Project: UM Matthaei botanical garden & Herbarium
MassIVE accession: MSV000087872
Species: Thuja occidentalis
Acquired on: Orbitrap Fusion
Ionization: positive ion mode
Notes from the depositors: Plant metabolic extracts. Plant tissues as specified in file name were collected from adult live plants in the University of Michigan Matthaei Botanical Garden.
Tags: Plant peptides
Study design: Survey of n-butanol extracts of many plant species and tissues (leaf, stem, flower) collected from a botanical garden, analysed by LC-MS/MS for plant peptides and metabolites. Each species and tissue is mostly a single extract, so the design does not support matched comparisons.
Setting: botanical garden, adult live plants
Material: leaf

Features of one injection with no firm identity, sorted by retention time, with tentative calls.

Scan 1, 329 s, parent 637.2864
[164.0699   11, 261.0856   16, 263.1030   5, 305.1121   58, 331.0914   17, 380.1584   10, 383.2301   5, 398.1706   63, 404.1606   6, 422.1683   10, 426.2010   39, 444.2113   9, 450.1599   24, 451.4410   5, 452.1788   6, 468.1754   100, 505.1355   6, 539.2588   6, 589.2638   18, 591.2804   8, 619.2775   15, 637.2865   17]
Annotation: Likely formula C33H40N4O9 ([M+H]+, ion C33H41N4O9+). Class: Tetrapyrroles and derivatives. This scan alone may not settle the call. (p = 0.78).
Peaks: m/z 164.0699 C9H10NO2+; m/z 261.0856 C10H15NO7+•; m/z 263.1030 C13H15N2O4+; m/z 305.1121 C15H17N2O5+; m/z 331.0914 C16H15N2O6+; m/z 383.2301 C18H31N4O5+; m/z 398.1706 C21H24N3O5+; m/z 404.1606 C23H22N3O4+; m/z 422.1683 C20H26N2O8+•; m/z 426.2010 C23H28N3O5+; m/z 468.1754 C24H26N3O7+; m/z 589.2638 C32H37N4O7+ (CH4O2 lost); m/z 591.2804 C32H39N4O7+ (CH2O2 lost); m/z 619.2775 C33H39N4O8+ (H2O lost); m/z 637.2865 precursor

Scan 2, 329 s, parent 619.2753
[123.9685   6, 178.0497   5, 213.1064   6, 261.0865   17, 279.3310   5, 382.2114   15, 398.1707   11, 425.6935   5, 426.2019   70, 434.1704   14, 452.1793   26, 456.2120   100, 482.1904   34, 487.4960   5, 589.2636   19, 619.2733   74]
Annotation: Ion formula probably C33H39N4O8+. This scan alone may not settle the call. (p = 0.71).
Peaks: m/z 178.0497 C9H8NO3+; m/z 261.0865 C13H13N2O4+; m/z 382.2114 C22H28N3O3+; m/z 398.1707 C21H24N3O5+; m/z 426.2019 C23H28N3O5+; m/z 434.1704 C24H24N3O5+; m/z 456.2120 C24H30N3O6+; m/z 482.1904 C25H28N3O7+; m/z 589.2636 C32H37N4O7+ (CH2O lost); m/z 619.2733 precursor

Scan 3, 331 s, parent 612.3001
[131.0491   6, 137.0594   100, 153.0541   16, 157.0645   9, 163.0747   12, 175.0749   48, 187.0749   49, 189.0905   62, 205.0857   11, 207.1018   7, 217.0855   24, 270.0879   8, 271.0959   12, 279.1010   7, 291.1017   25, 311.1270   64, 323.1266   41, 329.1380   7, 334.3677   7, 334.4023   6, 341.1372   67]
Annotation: Likely formula C30H42O12 ([M+NH4]+, ion C30H46NO12+). (p = 0.88).
Chance of each structure for C30H42O12 [M+NH4]+: CCCCOC(c1ccc(O)c(OC)c1)C1COC(c2ccc(O)c(OC)c2)C1COC1OC(CO)C(O)C(O)C1O (34%); CCCCOC(c1ccc(O)c(OC)c1)C1COC(c2ccc(OC3OC(CO)C(O)C(O)C3O)c(OC)c2)C1CO (in silico) (5%); other (61%)
Peaks: m/z 131.0491 C9H7O+; m/z 137.0594 C8H9O2+; m/z 153.0541 C8H9O3+; m/z 157.0645 C11H9O+; m/z 163.0747 C10H11O2+; m/z 175.0749 C11H11O2+; m/z 187.0749 C12H11O2+; m/z 189.0905 C12H13O2+; m/z 205.0857 C12H13O3+; m/z 207.1018 C12H15O3+; m/z 217.0855 C13H13O3+; m/z 271.0959 C16H15O4+; m/z 279.1010 C18H15O3+; m/z 291.1017 C19H15O3+; m/z 311.1270 C19H19O4+; m/z 323.1266 C20H19O4+; m/z 329.1380 C19H21O5+

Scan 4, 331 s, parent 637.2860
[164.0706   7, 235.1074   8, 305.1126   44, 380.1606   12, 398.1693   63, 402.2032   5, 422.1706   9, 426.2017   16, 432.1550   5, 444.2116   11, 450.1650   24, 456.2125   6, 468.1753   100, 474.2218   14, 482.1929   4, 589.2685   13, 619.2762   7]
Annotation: Ion formula probably C30H46NaO13+. This scan alone may not settle the call.

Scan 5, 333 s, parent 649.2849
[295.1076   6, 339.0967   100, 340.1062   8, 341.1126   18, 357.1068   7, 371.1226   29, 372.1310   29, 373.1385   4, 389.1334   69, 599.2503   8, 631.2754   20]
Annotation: Ion formula probably C34H41N4O9+. (p = 0.65).
Peaks: m/z 295.1076 C17H15N2O3+; m/z 339.0967 C18H15N2O5+; m/z 341.1126 C18H17N2O5+; m/z 357.1068 C18H17N2O6+; m/z 371.1226 C19H19N2O6+; m/z 372.1310 C16H22NO9+; m/z 373.1385 C19H21N2O6+; m/z 389.1334 C19H21N2O7+; m/z 599.2503 C33H35N4O7+ (CH6O2 lost); m/z 631.2754 C34H39N4O8+ (H2O lost)

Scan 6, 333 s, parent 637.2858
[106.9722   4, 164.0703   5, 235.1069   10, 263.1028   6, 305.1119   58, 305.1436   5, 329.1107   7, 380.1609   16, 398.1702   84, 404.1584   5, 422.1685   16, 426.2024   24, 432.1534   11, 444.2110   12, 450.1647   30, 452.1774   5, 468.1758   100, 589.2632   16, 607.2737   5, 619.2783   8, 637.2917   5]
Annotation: Ion formula probably C33H41N4O9+. This ion alone may not settle the call. (p = 0.50).
Peaks: m/z 164.0703 C9H10NO2+; m/z 235.1069 C12H15N2O3+; m/z 263.1028 C13H15N2O4+; m/z 305.1119 C15H17N2O5+; m/z 380.1609 C21H22N3O4+; m/z 398.1702 C21H24N3O5+; m/z 422.1685 C20H26N2O8+•; m/z 426.2024 C23H28N3O5+; m/z 432.1534 C21H24N2O8+•; m/z 450.1647 C24H24N3O6+; m/z 468.1758 C24H26N3O7+; m/z 589.2632 C32H37N4O7+ (CH4O2 lost); m/z 607.2737 C32H39N4O8+ (CH2O lost); m/z 619.2783 C33H39N4O8+ (H2O lost); m/z 637.2917 precursor

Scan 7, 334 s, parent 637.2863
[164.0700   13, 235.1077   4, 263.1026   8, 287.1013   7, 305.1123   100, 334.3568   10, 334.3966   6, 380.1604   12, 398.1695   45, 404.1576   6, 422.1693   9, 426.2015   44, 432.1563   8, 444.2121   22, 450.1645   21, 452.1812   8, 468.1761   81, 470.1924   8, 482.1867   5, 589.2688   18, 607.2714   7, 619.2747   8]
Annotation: Ranked ion formulas (unconfirmed): C33H41N4O9+ (score 0.13, explains 90%). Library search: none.

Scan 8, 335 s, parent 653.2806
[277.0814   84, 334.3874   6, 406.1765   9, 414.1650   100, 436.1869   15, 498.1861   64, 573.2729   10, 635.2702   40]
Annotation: Ion formula probably C33H41N4O10+. This ion alone may not settle the call. (p = 0.58).
Peaks: m/z 277.0814 C13H13N2O5+; m/z 406.1765 C23H24N3O4+; m/z 414.1650 C21H24N3O6+; m/z 436.1869 C24H26N3O5+; m/z 498.1861 C25H28N3O8+; m/z 635.2702 C33H39N4O9+ (H2O lost)

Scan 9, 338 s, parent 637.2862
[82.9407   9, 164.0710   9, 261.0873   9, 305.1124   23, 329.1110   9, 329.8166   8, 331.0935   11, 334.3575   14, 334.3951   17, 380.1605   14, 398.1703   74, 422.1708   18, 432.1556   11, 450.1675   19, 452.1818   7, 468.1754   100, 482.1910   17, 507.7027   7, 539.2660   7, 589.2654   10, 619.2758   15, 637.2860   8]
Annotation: Ion formula probably C33H41N4O9+. This scan alone may not settle the call. (p = 0.79).
Peaks: m/z 164.0710 C9H10NO2+; m/z 261.0873 C13H13N2O4+; m/z 305.1124 C15H17N2O5+; m/z 331.0935 C16H15N2O6+; m/z 380.1605 C21H22N3O4+; m/z 398.1703 C21H24N3O5+; m/z 422.1708 C23H24N3O5+; m/z 432.1556 C24H22N3O5+; m/z 450.1675 C24H24N3O6+; m/z 452.1818 C24H26N3O6+; m/z 468.1754 C24H26N3O7+; m/z 482.1910 C25H28N3O7+; m/z 589.2654 C32H37N4O7+ (CH4O2 lost); m/z 619.2758 C33H39N4O8+ (H2O lost); m/z 637.2860 precursor

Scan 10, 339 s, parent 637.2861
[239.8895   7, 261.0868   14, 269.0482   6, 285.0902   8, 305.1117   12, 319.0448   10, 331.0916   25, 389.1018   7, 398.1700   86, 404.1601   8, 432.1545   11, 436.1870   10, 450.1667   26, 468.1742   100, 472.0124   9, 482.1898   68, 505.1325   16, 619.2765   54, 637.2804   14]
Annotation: Ion formula probably C33H41N4O9+. Class: Tetrapyrroles and derivatives. (p = 0.81).
Peaks: m/z 261.0868 C13H13N2O4+; m/z 305.1117 C12H19NO8+•; m/z 319.0448 C15H11O8+; m/z 331.0916 C16H15N2O6+; m/z 389.1018 C23H17O6+; m/z 398.1700 C21H24N3O5+; m/z 404.1601 C23H22N3O4+; m/z 432.1545 C24H22N3O5+; m/z 436.1870 C24H26N3O5+; m/z 450.1667 C24H24N3O6+; m/z 619.2765 C33H39N4O8+ (H2O lost); m/z 637.2804 precursor

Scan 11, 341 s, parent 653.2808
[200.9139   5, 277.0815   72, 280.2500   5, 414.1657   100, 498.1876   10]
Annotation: Ion formula probably C33H41N4O10+. This ion alone may not settle the call. (p = 0.55).
Peaks: m/z 277.0815 C13H13N2O5+; m/z 414.1657 C21H24N3O6+; m/z 498.1876 C25H28N3O8+

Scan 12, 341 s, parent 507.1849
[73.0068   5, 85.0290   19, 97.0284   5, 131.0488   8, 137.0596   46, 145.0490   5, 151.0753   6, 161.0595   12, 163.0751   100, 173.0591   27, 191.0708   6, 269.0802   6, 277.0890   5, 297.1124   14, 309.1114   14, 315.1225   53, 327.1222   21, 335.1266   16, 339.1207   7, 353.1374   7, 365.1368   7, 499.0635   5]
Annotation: Ion formula probably C25H31O11+. (p = 0.83).
Peaks: m/z 85.0290 C4H5O2+; m/z 97.0284 C5H5O2+; m/z 131.0488 C9H7O+; m/z 137.0596 C8H9O2+; m/z 145.0490 C6H9O4+; m/z 151.0753 C9H11O2+; m/z 161.0595 C10H9O2+; m/z 163.0751 C10H11O2+; m/z 173.0591 C11H9O2+; m/z 191.0708 C11H11O3+; m/z 269.0802 C16H13O4+; m/z 297.1124 C18H17O4+; m/z 309.1114 C19H17O4+; m/z 315.1225 C18H19O5+; m/z 327.1222 C19H19O5+; m/z 353.1374 C21H21O5+; m/z 365.1368 C22H21O5+

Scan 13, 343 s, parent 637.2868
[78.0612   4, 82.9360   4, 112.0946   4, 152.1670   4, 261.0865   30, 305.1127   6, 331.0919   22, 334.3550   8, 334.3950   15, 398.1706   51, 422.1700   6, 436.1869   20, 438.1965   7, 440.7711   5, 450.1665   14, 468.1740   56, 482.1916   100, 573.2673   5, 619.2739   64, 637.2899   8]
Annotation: Ion formula probably C33H41N4O9+. Class: Tetrapyrroles and derivatives. (p = 0.81).
Peaks: m/z 261.0865 C13H13N2O4+; m/z 305.1127 C15H17N2O5+; m/z 331.0919 C16H15N2O6+; m/z 398.1706 C21H24N3O5+; m/z 422.1700 C23H24N3O5+; m/z 436.1869 C24H26N3O5+; m/z 450.1665 C24H24N3O6+; m/z 482.1916 C25H28N3O7+; m/z 619.2739 C33H39N4O8+ (H2O lost); m/z 637.2899 precursor

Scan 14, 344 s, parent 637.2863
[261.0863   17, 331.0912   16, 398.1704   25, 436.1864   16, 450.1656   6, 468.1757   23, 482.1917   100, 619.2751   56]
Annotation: Ion formula probably C33H41N4O9+. Class: Tetrapyrroles and derivatives. (p = 0.81).
Peaks: m/z 261.0863 C13H13N2O4+; m/z 331.0912 C16H15N2O6+; m/z 398.1704 C21H24N3O5+; m/z 436.1864 C24H26N3O5+; m/z 450.1656 C24H24N3O6+; m/z 468.1757 C24H26N3O7+; m/z 482.1917 C25H28N3O7+; m/z 619.2751 C33H39N4O8+ (H2O lost)

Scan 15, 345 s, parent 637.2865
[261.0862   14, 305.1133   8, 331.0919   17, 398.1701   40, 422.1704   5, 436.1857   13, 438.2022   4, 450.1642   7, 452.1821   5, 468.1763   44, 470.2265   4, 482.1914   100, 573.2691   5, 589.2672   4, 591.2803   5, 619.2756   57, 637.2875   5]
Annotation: Ion formula probably C33H41N4O9+. Class: Tetrapyrroles and derivatives. (p = 0.81).
Peaks: m/z 261.0862 C13H13N2O4+; m/z 305.1133 C15H17N2O5+; m/z 331.0919 C16H15N2O6+; m/z 398.1701 C21H24N3O5+; m/z 422.1704 C23H24N3O5+; m/z 436.1857 C24H26N3O5+; m/z 438.2022 C24H28N3O5+; m/z 452.1821 C24H26N3O6+; m/z 468.1763 C24H26N3O7+; m/z 482.1914 C25H28N3O7+; m/z 589.2672 C32H37N4O7+ (CH4O2 lost); m/z 591.2803 C32H39N4O7+ (CH2O2 lost); m/z 619.2756 C33H39N4O8+ (H2O lost); m/z 637.2875 precursor

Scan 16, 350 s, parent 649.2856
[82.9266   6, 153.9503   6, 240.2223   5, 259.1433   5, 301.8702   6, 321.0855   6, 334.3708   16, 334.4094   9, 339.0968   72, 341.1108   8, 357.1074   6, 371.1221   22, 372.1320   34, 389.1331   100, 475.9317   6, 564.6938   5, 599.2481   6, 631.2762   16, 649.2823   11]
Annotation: Ion formula probably C34H41N4O9+. (p = 0.65).
Peaks: m/z 259.1433 C15H19N2O2+; m/z 339.0968 C18H15N2O5+; m/z 357.1074 C18H17N2O6+; m/z 371.1221 C16H21NO9+•; m/z 372.1320 C19H20N2O6+•; m/z 389.1331 C19H21N2O7+; m/z 599.2481 C33H35N4O7+ (CH6O2 lost); m/z 631.2762 C34H39N4O8+ (H2O lost); m/z 649.2823 precursor

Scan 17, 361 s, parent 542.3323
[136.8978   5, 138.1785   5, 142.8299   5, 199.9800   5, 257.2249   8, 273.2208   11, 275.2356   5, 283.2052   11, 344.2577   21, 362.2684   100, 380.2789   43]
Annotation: Likely formula C28H47NO9 ([M+H]+, ion C28H48NO9+). (p = 0.74).
Peaks: m/z 273.2208 C19H29O+; m/z 283.2052 C20H27O+; m/z 344.2577 C22H34NO2+; m/z 362.2684 C22H36NO3+; m/z 380.2789 C22H38NO4+

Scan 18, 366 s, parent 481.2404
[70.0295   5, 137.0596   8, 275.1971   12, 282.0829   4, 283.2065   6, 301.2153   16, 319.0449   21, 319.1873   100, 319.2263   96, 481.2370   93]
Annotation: Mass differences fit C6H10O5 to 319.1873. By mass alone: 70.0295 C3H4NO+. No formula scored well. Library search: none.

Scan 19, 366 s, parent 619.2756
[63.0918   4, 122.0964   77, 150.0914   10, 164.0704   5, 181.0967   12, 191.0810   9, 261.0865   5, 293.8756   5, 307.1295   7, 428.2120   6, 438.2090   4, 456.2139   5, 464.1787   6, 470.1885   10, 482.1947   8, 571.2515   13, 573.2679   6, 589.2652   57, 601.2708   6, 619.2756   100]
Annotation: Likely formula C33H38N4O8 ([M+H]+, ion C33H39N4O8+). (p = 0.86).
Peaks: m/z 122.0964 C8H12N+; m/z 150.0914 C9H12NO+; m/z 164.0704 C9H10NO2+; m/z 181.0967 C9H13N2O2+; m/z 191.0810 C10H11N2O2+; m/z 261.0865 C13H13N2O4+; m/z 307.1295 C15H19N2O5+; m/z 428.2120 C30H26N3+; m/z 456.2139 C24H30N3O6+; m/z 470.1885 C31H24N3O2+; m/z 589.2652 C32H37N4O7+ (CH2O lost); m/z 619.2756 precursor

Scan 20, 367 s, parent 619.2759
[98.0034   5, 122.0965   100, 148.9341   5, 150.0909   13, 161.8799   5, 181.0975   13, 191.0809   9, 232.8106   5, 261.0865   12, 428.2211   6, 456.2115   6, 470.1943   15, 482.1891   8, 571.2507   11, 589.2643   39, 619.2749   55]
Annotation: Likely formula C33H38N4O8 ([M+H]+, ion C33H39N4O8+). (p = 0.85).
Peaks: m/z 122.0965 C8H12N+; m/z 150.0909 C9H12NO+; m/z 181.0975 C9H13N2O2+; m/z 191.0809 C10H11N2O2+; m/z 261.0865 C13H13N2O4+; m/z 456.2115 C24H30N3O6+; m/z 589.2643 C32H37N4O7+ (CH2O lost); m/z 619.2749 precursor

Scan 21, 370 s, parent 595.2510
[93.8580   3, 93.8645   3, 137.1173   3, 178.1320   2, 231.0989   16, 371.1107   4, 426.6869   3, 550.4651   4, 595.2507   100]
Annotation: Ion formula probably C31H40NaO10+. (p = 0.68).
Peaks: m/z 231.0989 C12H16NaO3+; m/z 371.1107 C18H20NaO7+; m/z 595.2507 precursor

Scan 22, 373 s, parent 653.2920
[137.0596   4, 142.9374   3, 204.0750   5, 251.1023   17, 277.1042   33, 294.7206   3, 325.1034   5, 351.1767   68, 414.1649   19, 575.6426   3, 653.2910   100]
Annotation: Ion formula probably C34H46NaO11+. (p = 0.52).
Peaks: m/z 137.0596 C8H9O2+; m/z 277.1042 C13H18NaO5+; m/z 325.1034 C17H18NaO5+; m/z 351.1767 C17H28NaO6+; m/z 414.1649 C21H27NaO7+•; m/z 653.2910 precursor
